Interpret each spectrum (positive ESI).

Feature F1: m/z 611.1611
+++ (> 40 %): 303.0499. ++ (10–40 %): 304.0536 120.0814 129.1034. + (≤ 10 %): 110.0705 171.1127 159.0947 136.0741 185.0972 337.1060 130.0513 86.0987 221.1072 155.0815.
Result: By mass alone: 129.1034 C6H13N2O+, 120.0814 C8H10N+. Elutes at 3.8 min.

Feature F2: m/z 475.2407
+++ (> 40 %): 120.0806 [C8H10N+] 166.0867 [C9H12NO2+] 201.1234 [C9H17N2O3+]. ++ (10–40 %): 136.0758 [C8H10NO+] 129.1007 223.1093 [C11H15N2O3+] 84.0815 [C5H10N+] 177.1012 312.1316 [C14H20N2O6+•] 110.0705 [C5H8N3+] 197.1025 442.2417 167.0887 121.0834.
Result: Tentative composition C20H35N4O9+. This spectrum alone may not be enough to confirm it. (p = 0.65). Elutes at 3.8 min.

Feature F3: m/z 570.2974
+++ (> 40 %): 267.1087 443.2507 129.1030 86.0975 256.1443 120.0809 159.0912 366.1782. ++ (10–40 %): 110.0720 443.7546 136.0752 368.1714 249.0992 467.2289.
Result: By mass alone: 159.0912 C10H11N2+, 129.1030 C6H13N2O+, 120.0809 C8H10N+, 86.0975 C5H12N+. Possible markers: 159.0912 (tryptophan immonium), 120.0809 (phenylalanine immonium), 86.0975 (leucine or isoleucine immonium). Elutes at 3.8 min.

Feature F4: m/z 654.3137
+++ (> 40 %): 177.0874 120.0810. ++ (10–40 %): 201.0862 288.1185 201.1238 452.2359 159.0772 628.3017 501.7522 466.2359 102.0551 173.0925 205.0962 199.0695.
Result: By mass alone: 120.0810 C8H10N+, 102.0551 C4H8NO2+. Possible markers: 120.0810 (phenylalanine immonium). Elutes at 3.9 min.

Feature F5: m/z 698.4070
+++ (> 40 %): 698.4075 [precursor] 468.2445 355.1614. ++ (10–40 %): 567.3109 585.3228 [C26H45N6O9+] 226.1189 [C10H16N3O3+] 454.2299 [C20H32N5O7+] 339.2022 211.1440 [C11H19N2O2+] 183.1499 [C10H19N2O+] 539.3158 568.3132 469.2498 258.1079 [C10H16N3O5+].
Result: Ion C32H56N7O10+, likely [M+H]+ of C32H55N7O10; structure open. Class: Carboxylic acids and derivatives. A better scan would help confirm this. (p = 0.88). Elutes at 3.9 min.

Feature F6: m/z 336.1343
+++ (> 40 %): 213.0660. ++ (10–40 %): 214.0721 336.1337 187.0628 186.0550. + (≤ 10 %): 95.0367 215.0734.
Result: Not annotated. Elutes at 3.9 min.

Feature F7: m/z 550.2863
+++ (> 40 %): 286.1396 [C12H20N3O5+]. ++ (10–40 %): 187.1072 [C8H15N2O3+] 357.2139 [C16H29N4O5+] 86.0967 [C5H12N+] 287.1436 171.1130 [C8H15N2O2+] 120.0808 [C8H10N+] 265.1540 [C14H21N2O3+]. + (≤ 10 %): 272.1240 [C11H18N3O5+] 385.2071 [C17H29N4O6+] 166.0866 [C9H12NO2+] 215.1023 [C9H15N2O4+] 214.1548 [C10H20N3O2+] 244.1280 [C10H18N3O4+].
Result: Tentative composition C26H40N5O8+. (p = 0.54). Elutes at 3.9 min.

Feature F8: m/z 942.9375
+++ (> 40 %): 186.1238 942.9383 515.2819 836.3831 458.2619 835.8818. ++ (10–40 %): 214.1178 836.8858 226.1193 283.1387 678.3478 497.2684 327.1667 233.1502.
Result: Unknown. Elutes at 3.9 min.

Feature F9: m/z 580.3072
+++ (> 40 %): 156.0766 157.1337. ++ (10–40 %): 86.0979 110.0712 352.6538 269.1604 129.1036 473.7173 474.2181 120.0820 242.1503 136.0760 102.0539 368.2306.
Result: By mass alone: 156.0766 C6H10N3O2+, 110.0712 C5H8N3+. Possible markers: 110.0712 (histidine immonium). Elutes at 4.0 min.

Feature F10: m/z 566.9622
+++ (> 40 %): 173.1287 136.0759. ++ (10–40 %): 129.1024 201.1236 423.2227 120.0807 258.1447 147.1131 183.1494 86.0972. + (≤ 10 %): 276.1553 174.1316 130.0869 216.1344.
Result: By mass alone: 147.1131 C6H15N2O2+, 130.0869 C6H12NO2+, 120.0807 C8H10N+, 86.0972 C5H12N+. Elutes at 4.0 min.

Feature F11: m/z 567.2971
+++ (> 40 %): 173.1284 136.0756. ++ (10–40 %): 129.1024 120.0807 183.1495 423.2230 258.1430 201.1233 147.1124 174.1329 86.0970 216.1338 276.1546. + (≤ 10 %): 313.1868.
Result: By mass alone: 147.1124 C6H15N2O2+, 120.0807 C8H10N+, 86.0970 C5H12N+. Possible markers: 120.0807 (phenylalanine immonium). Elutes at 4.0 min.

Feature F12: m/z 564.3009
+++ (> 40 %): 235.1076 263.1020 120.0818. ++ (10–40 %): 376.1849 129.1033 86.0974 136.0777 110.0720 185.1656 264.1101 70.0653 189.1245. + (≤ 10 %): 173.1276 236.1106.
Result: By mass alone: 129.1033 C6H13N2O+, 120.0818 C8H10N+, 86.0974 C5H12N+, 70.0653 C4H8N+. Possible markers: 120.0818 (phenylalanine immonium), 86.0974 (leucine or isoleucine immonium). Elutes at 4.1 min.

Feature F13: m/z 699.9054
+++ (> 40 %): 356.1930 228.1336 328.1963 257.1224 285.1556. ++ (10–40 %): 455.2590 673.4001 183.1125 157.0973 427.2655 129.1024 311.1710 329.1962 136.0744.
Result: Unassigned. Elutes at 4.1 min.

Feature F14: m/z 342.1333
+++ (> 40 %): 205.0492 [C11H9O4+]. ++ (10–40 %): 206.0555 325.1069 [C19H17O5+ (loss of NH3)]. + (≤ 10 %): 177.0549 [C10H9O3+] 147.0463 342.1357 [precursor] 222.0728 179.0337 [C9H7O4+] 204.0667 [C11H10NO3+] 131.0478.
Result: Tentative composition C19H20NO5+. (p = 0.71). Elutes at 4.1 min.

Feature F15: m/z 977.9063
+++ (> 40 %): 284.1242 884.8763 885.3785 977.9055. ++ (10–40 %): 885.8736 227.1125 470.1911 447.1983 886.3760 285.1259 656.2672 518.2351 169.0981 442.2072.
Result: Unassigned. Elutes at 4.2 min.

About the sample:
Source given for the study: food metagenome
MS platform: maXis
Preparation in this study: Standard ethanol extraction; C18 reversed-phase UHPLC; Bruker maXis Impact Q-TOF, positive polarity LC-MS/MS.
Study design: Global FoodOmics survey of metabolites in many fruits and vegetables, extracted with ethanol. Each run is a different food item, with no experimental treatment groups, plus blanks and a standard mix.
Sample metadata: extract: ethanol; method: C18 RP-UHPLC, positive mode, maXis Impact; material: mushroom; treatment: cooked
Study: GFOP - Food - Plate12 fruit vegetable
